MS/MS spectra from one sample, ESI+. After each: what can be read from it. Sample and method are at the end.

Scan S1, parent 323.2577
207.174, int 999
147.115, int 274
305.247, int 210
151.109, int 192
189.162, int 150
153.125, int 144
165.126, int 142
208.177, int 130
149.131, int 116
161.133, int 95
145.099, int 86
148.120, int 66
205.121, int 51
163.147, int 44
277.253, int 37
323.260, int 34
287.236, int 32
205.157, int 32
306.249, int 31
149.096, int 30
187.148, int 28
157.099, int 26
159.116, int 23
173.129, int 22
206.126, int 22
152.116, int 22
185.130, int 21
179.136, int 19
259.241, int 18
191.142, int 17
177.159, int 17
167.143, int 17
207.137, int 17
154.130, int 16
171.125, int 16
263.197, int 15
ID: Likely formula C20H34O3 ([M+H]+, ion C20H35O3+). tR 216 s.
Peak formulas, by exact mass: 145.099: C11H13+; 147.115: C11H15+; 165.126: C11H17O+; 189.162: C14H21+; 207.174: C14H23O+; 305.247: C20H33O2+ loss of H2O; 323.260: C20H35O3+ precursor

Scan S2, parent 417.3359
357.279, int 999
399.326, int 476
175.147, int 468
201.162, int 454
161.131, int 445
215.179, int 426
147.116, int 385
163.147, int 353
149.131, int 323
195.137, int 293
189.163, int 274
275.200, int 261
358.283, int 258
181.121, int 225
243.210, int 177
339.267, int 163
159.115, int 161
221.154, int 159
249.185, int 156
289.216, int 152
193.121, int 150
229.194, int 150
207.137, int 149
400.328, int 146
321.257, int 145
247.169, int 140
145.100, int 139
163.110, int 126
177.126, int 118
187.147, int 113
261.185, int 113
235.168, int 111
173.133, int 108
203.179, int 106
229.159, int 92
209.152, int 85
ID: Composition C27H45O3+; not identified further. Likely class: Steroids and steroid derivatives. tR 226 s.
Peak formulas, by exact mass: 145.100: C11H13+; 147.116: C11H15+; 159.115: C12H15+; 161.131: C12H17+; 163.110: C11H15O+; 175.147: C13H19+; 177.126: C12H17O+; 181.121: C11H17O2+; 187.147: C14H19+; 189.163: C14H21+; 193.121: C12H17O2+; 195.137: C12H19O2+; 201.162: C15H21+; 203.179: C15H23+; 207.137: C13H19O2+; 209.152: C13H21O2+; 215.179: C16H23+; 229.194: C17H25+; 235.168: C15H23O2+; 243.210: C18H27+; 247.169: C16H23O2+; 339.267: C24H35O+ loss of C3H10O2
Possible structures for C27H46O4 [M+H-H2O]+ (probability): 0.12 CC(C)OC(=O)CCC(C)C1CCC2C3CC(O)C4CC(O)CCC4(C)C3CCC12C (in silico); 0.12 CC(C)OC(=O)CCC(C)C1CCC2C3C(O)CC4CC(O)CCC4(C)C3CCC12C; 0.06 CC(C)OC1CC2CC(O)CCC2(C)C2CCC3(C)C(C(C)CCC(=O)O)CCC3C12; 0.70 none of these

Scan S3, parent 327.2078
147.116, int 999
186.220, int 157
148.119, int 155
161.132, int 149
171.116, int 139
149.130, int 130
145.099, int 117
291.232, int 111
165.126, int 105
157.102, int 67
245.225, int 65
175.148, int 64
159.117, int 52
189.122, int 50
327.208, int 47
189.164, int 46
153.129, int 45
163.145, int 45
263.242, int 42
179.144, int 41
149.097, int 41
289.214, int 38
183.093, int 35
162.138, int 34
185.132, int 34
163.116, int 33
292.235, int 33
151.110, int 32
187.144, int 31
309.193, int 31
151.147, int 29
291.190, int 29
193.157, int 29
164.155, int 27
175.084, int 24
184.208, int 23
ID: By mass alone: 171.116 C13H15+, 165.126 C11H17O+, 147.116 C11H15+. Tentative formulas, best first: C18H32O3P+ (score 0.10, explains 35%). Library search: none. tR 228 s.

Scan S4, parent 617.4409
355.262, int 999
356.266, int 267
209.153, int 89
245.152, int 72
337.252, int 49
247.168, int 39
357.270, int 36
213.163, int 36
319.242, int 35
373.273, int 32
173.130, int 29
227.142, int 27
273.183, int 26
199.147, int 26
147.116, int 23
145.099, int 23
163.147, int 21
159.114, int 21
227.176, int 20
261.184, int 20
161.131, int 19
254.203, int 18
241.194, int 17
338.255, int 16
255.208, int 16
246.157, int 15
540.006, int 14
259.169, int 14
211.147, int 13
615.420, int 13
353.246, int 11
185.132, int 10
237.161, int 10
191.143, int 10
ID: Tentative composition C37H61O7+. tR 237 s.

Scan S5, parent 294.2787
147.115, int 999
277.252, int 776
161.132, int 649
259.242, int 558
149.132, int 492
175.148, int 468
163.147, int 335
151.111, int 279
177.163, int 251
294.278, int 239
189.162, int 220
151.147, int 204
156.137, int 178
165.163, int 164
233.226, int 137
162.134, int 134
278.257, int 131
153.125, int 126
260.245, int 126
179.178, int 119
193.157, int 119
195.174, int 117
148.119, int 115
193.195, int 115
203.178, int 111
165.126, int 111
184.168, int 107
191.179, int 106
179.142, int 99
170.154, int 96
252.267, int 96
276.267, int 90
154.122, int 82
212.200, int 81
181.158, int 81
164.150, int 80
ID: Likely formula C19H35NO ([M+H]+, ion C19H36NO+). tR 248 s.
Peak formulas, by exact mass: 147.115: C11H15+; 151.111: C10H15O+; 151.147: C11H19+; 154.122: C9H16NO+; 156.137: C9H18NO+; 161.132: C12H17+; 165.126: C11H17O+; 165.163: C12H21+; 170.154: C10H20NO+; 177.163: C13H21+; 179.142: C12H19O+; 179.178: C13H23+; 181.158: C12H21O+; 184.168: C11H22NO+; 191.179: C14H23+; 193.157: C13H21O+; 195.174: C13H23O+ loss of C6H13N; 212.200: C13H26NO+ loss of C6H10; 233.226: C17H29+ loss of C2H7NO; 252.267: C17H34N+ loss of C2H2O; 276.267: C19H34N+ loss of H2O; 294.278: C19H36NO+ precursor

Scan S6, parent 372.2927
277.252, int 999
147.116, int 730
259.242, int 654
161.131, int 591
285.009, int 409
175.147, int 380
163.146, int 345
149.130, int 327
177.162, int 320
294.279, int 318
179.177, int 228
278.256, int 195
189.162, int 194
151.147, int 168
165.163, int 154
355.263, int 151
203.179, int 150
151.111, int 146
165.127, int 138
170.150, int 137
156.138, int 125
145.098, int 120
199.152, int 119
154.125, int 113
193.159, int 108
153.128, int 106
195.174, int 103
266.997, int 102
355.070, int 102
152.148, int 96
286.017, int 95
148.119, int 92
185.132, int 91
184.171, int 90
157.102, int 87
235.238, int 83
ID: Tentative composition C21H42NO2S+. The call may need more than this one scan. tR 249 s.

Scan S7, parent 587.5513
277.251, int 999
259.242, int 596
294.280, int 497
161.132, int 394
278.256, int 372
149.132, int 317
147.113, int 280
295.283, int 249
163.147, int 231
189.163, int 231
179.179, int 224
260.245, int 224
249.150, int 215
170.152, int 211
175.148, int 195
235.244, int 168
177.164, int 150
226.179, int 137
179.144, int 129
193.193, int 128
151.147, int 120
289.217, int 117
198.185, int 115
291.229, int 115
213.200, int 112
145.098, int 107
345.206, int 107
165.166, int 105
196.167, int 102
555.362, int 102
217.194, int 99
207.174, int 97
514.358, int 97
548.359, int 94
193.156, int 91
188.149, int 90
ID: Tentative composition C38H71N2O2+. tR 251 s.

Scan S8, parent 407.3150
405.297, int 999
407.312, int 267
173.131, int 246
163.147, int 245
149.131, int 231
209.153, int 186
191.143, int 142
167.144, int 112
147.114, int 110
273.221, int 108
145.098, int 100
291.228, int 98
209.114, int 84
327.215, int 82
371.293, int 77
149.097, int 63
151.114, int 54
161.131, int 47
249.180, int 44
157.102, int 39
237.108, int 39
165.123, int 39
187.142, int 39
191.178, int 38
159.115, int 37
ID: Composition C25H43O4+; not identified further. tR 258 s.

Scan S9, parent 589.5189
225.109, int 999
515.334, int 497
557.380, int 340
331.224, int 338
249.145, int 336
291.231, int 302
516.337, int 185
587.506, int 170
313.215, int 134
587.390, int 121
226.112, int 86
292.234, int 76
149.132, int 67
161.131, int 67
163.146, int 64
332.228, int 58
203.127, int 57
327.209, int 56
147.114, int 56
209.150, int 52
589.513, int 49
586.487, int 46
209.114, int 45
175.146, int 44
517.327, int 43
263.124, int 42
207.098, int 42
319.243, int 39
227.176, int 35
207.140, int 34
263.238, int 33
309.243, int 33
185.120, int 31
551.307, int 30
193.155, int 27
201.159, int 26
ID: Tentative composition C38H69O4+. Much of the strong signal is not assigned to this ion. tR 274 s.

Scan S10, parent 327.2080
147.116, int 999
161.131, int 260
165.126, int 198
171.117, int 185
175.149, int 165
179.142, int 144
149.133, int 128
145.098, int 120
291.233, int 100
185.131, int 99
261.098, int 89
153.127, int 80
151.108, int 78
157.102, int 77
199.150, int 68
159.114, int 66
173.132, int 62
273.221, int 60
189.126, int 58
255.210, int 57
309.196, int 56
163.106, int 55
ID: By mass alone: 173.132 C13H17+, 165.126 C11H17O+, 147.116 C11H15+. Tentative formulas, best first: C18H32O3P+ (score 0.40, explains 32%). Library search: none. tR 275 s.

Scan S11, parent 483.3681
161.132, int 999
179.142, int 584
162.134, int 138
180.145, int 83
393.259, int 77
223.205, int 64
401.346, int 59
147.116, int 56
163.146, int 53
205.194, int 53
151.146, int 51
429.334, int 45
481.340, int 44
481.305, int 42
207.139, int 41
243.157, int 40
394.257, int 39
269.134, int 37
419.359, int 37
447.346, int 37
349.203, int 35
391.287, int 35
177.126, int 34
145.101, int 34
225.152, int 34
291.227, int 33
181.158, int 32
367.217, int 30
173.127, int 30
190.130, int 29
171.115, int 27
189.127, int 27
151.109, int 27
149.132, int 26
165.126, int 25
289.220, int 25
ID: Tentative composition C28H51O6+. tR 275 s.
Peak formulas, by exact mass: 147.116: C11H15+; 161.132: C12H17+; 179.142: C12H19O+; 205.194: C15H25+; 243.157: C13H23O4+; 429.334: C28H45O3+ loss of 3 H2O

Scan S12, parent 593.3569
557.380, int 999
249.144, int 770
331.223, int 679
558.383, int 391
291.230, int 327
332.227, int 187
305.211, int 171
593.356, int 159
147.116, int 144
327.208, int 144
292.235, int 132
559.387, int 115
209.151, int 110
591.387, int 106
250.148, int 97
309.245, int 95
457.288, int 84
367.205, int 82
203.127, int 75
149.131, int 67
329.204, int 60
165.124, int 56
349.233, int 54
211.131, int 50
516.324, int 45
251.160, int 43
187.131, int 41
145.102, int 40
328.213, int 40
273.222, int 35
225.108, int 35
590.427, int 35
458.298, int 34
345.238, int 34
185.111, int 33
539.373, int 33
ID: By mass alone: 147.116 C11H15+. No confident formula. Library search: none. tR 276 s.

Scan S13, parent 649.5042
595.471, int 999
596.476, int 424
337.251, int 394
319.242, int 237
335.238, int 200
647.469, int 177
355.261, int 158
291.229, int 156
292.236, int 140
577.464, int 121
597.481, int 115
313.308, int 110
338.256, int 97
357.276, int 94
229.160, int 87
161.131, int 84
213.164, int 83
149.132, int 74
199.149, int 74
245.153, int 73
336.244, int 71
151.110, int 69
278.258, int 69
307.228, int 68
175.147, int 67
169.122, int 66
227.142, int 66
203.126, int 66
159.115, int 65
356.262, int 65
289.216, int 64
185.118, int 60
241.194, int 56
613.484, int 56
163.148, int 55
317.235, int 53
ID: Tentative composition C39H69O7+. tR 282 s.

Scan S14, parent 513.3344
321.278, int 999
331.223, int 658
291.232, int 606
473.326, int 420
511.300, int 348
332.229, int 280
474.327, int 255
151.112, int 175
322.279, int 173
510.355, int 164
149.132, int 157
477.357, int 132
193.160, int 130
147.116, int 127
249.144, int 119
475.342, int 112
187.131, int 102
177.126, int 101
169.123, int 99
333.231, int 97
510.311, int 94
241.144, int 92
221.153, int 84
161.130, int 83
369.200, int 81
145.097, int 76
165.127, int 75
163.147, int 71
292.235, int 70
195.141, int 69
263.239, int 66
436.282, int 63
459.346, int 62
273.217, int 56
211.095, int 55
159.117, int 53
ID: By mass alone: 147.116 C11H15+. No confident formula. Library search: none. tR 285 s.

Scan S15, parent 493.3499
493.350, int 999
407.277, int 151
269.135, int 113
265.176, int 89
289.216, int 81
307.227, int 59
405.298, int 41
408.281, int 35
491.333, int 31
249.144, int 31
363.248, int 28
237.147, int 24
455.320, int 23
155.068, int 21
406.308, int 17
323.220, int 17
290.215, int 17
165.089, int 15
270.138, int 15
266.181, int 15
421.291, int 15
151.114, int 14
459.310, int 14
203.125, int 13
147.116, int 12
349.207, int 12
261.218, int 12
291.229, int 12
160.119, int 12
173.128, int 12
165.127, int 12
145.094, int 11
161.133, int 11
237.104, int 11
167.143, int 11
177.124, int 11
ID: By mass alone: 165.127 C11H17O+, 147.116 C11H15+. No confident formula. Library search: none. tR 287 s.

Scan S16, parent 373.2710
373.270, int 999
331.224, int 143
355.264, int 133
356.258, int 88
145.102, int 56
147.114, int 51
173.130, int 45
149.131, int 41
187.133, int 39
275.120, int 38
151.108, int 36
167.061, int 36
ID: Composition C22H38NaO3+; not identified further. Another ion of the same compound would help confirm this. tR 292 s.

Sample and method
Instrument: maXis
Material: synthetic acyl ester mixture with fatty acid C19:2
Run type: standard
Method: LC-MS/MS, maXis Q-ToF, positive mode
Title: Synthetic mixtures of acyl esters
